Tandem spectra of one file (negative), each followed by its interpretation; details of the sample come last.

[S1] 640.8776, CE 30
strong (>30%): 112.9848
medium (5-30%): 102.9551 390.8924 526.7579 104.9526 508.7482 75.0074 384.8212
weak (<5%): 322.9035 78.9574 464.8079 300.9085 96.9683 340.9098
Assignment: Reads as inorganic or metal-containing ion. RT = 66 s

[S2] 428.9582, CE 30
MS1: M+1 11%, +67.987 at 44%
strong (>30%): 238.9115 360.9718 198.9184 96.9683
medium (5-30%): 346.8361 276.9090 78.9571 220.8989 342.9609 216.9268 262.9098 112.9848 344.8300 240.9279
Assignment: Reads as inorganic or metal-containing ion. RT = 66 s

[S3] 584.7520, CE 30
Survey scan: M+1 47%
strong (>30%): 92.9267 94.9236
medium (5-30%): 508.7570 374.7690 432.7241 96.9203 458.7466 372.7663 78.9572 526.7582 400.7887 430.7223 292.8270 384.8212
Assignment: Reads as inorganic or metal-containing ion. RT = 67 s

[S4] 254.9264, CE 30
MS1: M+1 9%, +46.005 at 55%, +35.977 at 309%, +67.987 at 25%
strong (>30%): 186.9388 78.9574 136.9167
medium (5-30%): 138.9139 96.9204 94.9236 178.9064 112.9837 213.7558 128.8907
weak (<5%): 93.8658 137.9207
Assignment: Reads as inorganic or metal-containing ion. RT = 68 s

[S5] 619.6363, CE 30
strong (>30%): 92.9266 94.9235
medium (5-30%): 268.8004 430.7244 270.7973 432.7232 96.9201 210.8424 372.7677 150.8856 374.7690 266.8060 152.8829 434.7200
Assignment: Reads as inorganic or metal-containing ion. RT = 68 s

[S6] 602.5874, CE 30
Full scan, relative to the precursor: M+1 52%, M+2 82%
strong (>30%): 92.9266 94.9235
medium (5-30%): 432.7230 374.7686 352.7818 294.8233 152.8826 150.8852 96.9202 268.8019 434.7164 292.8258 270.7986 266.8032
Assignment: Reads as inorganic or metal-containing ion. RT = 72 s

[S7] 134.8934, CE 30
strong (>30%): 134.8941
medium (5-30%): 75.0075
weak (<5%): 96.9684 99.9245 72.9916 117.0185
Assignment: Unknown. RT = 73 s

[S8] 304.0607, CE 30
strong (>30%): 128.0343 [C5H6NO3-] 146.0441 [C5H8NO4-]
medium (5-30%): 74.0233 [C2H4NO2-] 169.0618 100.0029 [C3H2NO3-] 211.0717 [C9H11N2O4- (CH3NO2S lost)] 175.0171 [C5H7N2O3S-] 127.0505 [C5H7N2O2-] 225.0518 229.0823 113.0337 105.9948 151.0510 [C7H7N2O2-] 97.0396 [C4H5N2O-]
Assignment: Ion C10H14N3O6S-, likely [M-H]- of C10H15N3O6S; structure open. RT = 103 s.
Chance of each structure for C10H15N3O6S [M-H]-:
- NC(CCC(=O)NC(C=S)C(=O)NCC(=O)O)C(=O)O (in silico) 0.12
- NC(CCC(=O)NC1CSN(CC(=O)O)C1=O)C(=O)O (in silico) 0.03
- none of these 0.85

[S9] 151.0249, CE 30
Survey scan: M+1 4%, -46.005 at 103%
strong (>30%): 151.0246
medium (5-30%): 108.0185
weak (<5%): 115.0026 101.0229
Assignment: Best ion formula, uncertain: C4H7O6-. RT = 127 s

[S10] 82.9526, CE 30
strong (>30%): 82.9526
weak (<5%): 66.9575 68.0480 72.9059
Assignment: Reads as inorganic or metal-containing ion. RT = 141 s

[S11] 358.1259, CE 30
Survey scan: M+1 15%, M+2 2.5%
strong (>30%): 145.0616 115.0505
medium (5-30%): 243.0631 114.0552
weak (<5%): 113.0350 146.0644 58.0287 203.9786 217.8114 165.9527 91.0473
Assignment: No confident match or formula. RT = 226 s

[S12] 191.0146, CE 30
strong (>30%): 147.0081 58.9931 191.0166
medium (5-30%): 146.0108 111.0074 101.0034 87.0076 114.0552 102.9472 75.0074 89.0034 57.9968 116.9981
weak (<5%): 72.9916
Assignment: Unknown. RT = 230 s

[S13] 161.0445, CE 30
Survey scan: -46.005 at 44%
strong (>30%): 89.0232 [C3H5O3- (C3H4O2 lost)] 101.0035
medium (5-30%): 99.0435 [C5H7O2- (CH2O3 lost)] 72.9916 [C2HO3- (C4H8O2 lost)] 116.9274 161.0456 [precursor] 57.0333 [C3H5O-] 132.9800
weak (<5%): 87.0075 [C3H3O3- (C3H6O2 lost)] 100.0078 90.0268 75.0074 58.9931 142.9229
Assignment: Best ion formula, uncertain: C6H9O5-. RT = 280 s

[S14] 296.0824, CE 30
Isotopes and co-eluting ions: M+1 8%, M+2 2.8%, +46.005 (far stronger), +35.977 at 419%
strong (>30%): 134.0466 [C5H4N5-]
weak (<5%): 296.0856 135.0503
Assignment: Likely 5'-methylthioadenosine, CSCC1OC(n2cnc3c(N)ncnc32)C(O)C1O or a close isomer (C11H15N5O3S, [M-H]-). RT = 339 s.
Chance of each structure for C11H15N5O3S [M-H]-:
- 5'-methylthioadenosine, CSCC1OC(n2cnc3c(N)ncnc32)C(O)C1O 0.21
- none of these 0.79

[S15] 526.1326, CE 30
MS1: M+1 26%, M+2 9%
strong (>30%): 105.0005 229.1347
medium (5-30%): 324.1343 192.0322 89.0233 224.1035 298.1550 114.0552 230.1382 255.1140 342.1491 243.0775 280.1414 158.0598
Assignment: Not annotated. RT = 644 s

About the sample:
Organism: Homo sapiens
Acquired on: Agilent 6545 QTOF
Material: breast cancer cells
Strain: MDA-MB-231
Extract: 80% methanol
Genotype: control (empty vector)
This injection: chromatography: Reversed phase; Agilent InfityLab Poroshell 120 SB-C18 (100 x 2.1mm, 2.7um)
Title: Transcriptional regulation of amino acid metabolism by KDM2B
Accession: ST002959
